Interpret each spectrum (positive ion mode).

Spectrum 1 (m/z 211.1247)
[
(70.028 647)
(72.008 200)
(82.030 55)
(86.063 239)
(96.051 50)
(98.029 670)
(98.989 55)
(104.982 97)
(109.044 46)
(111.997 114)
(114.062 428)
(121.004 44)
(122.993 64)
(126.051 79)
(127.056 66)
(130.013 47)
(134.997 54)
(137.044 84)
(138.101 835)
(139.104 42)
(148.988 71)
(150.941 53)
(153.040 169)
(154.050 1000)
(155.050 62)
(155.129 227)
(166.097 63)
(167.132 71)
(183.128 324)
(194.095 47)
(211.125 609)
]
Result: No annotation. RT 197 s.

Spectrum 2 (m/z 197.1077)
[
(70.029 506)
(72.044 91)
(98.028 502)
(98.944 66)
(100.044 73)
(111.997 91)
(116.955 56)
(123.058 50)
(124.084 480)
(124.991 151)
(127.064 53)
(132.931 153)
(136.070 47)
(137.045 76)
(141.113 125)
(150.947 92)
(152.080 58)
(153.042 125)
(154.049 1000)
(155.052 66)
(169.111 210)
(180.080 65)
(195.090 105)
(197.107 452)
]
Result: No annotation. RT 206 s.

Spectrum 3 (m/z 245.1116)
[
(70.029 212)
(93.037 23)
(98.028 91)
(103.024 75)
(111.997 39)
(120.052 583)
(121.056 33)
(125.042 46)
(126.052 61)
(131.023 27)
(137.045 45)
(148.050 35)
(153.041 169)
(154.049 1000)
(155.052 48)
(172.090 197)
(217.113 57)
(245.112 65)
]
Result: Low-mass fragments fit 154.049 C7H8NO3+, 70.029 C3H4NO+. RT 171 s.

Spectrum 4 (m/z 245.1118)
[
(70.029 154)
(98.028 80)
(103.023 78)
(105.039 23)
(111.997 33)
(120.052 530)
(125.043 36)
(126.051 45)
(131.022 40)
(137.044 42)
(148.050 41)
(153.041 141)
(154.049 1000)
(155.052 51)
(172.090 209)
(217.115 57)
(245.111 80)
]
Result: Losses from the precursor: C3H9NO2 to 154.049. Low-mass fragments fit 70.029 C3H4NO+. RT 170 s.

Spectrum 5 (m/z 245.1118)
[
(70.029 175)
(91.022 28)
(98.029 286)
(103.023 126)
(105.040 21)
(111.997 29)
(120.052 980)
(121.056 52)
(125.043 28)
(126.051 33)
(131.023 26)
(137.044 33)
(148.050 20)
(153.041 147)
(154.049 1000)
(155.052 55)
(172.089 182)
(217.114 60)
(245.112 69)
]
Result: Losses from the precursor: C3H9NO2 to 154.049. Low-mass fragments fit 70.029 C3H4NO+. RT 174 s.

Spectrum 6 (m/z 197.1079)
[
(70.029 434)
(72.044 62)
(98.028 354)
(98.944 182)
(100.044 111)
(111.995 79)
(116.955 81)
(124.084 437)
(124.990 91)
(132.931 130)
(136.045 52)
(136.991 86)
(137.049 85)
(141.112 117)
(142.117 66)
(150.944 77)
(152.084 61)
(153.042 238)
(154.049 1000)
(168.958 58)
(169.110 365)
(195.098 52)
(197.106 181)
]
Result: Unknown. RT 185 s.

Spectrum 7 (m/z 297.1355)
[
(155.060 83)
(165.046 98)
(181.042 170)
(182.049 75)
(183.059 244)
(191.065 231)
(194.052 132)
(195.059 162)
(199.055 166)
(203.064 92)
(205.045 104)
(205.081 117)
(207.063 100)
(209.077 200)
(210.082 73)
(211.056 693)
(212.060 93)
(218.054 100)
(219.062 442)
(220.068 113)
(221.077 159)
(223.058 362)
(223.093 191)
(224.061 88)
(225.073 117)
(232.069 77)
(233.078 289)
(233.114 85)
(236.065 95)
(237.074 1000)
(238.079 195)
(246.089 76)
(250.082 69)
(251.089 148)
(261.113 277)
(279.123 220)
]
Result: Losses from the precursor: H2O to 279.123, 2 H2O to 261.113. RT 191 s.

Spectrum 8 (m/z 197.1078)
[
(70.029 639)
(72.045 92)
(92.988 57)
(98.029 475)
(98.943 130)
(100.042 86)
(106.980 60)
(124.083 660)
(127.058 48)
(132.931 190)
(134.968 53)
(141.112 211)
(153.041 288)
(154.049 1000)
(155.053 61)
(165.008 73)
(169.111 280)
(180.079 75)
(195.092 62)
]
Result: Unassigned. RT 196 s.

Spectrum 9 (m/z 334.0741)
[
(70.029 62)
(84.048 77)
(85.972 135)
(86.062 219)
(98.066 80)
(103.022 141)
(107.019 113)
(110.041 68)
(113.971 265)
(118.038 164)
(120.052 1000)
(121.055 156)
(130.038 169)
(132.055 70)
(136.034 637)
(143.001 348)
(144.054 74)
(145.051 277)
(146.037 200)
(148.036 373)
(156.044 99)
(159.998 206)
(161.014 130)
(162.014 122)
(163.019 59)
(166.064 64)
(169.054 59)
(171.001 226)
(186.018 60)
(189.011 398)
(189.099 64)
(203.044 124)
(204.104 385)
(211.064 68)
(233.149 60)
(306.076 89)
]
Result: Low-mass fragments fit 145.051 C7H5N4+, 70.029 C3H4NO+. RT 180 s.

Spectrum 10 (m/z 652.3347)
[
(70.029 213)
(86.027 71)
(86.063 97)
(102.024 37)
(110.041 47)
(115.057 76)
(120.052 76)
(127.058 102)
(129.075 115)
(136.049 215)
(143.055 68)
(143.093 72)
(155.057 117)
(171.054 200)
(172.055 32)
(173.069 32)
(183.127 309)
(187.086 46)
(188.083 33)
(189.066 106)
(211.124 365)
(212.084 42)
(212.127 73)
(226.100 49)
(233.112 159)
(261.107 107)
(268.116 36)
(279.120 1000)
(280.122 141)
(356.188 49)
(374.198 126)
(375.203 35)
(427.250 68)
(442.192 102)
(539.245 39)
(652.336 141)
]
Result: Low-mass fragments fit 143.093 C5H11N4O+, 70.029 C3H4NO+. RT 178 s.

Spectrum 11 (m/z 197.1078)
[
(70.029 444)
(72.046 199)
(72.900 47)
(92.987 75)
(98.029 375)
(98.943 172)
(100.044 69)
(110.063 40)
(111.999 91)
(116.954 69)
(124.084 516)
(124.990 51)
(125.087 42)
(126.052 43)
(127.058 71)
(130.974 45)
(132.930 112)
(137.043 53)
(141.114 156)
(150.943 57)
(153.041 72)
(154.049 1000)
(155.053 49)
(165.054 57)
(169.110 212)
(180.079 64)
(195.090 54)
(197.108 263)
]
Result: No annotation. RT 205 s.

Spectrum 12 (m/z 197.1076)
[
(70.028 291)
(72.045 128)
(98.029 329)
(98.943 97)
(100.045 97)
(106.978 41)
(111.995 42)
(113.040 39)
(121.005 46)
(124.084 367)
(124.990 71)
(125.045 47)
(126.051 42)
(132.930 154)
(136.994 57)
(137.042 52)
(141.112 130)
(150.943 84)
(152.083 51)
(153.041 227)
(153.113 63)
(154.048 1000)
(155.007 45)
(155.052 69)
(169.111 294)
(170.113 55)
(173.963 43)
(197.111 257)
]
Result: Not annotated. RT 195 s.

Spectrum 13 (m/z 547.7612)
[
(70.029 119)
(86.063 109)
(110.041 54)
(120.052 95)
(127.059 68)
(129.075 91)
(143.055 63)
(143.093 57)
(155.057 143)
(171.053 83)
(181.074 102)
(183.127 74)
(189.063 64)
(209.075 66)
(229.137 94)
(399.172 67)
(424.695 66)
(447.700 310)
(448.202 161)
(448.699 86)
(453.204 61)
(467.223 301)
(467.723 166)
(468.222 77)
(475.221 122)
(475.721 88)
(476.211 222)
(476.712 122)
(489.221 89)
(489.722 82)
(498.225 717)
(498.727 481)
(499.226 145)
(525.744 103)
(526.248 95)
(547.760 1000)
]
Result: Low-mass fragments fit 143.093 C5H11N4O+, 70.029 C3H4NO+. RT 187 s.

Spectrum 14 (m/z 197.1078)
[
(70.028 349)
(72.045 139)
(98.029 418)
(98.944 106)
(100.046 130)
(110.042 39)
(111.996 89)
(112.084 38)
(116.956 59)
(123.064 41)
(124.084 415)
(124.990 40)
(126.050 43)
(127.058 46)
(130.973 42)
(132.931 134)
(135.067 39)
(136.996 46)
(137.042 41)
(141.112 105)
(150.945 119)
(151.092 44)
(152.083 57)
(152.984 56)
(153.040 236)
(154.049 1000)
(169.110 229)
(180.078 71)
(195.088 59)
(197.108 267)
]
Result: Not annotated. RT 198 s.

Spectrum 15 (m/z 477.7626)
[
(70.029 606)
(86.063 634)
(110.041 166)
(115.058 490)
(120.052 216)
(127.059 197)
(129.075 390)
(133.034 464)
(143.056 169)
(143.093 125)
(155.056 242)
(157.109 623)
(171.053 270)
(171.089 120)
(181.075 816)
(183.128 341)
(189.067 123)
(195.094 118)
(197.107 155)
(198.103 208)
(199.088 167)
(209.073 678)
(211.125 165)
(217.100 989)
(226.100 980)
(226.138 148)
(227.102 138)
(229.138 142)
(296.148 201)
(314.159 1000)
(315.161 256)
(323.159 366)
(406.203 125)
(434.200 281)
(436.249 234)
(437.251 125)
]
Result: Low-mass fragments fit 143.093 C5H11N4O+, 70.029 C3H4NO+. RT 170 s.

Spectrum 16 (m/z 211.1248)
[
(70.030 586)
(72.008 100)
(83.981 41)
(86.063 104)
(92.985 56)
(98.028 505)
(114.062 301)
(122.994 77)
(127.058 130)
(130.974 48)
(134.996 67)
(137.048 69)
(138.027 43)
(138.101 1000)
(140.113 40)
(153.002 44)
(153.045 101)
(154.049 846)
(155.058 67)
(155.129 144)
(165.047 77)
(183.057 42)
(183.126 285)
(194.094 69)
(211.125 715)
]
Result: No annotation. RT 193 s.

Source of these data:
Species named by the depositors: Skin microbe isolates
Acquired on: impact HD
Study design: Bacterial and fungal isolates from healthy human skin were grown in TSB and their culture extracts profiled by LC-MS/MS. The dataset is a metabolomic resource of individual isolates, with internal QC runs and no designed comparison groups.
Material: culture extract of skin isolate
Setting: human skin isolate
Medium: TSB
Extract: SPE HLB, 100% MeOH elution
Study: Human Skin Microbiome Isolates
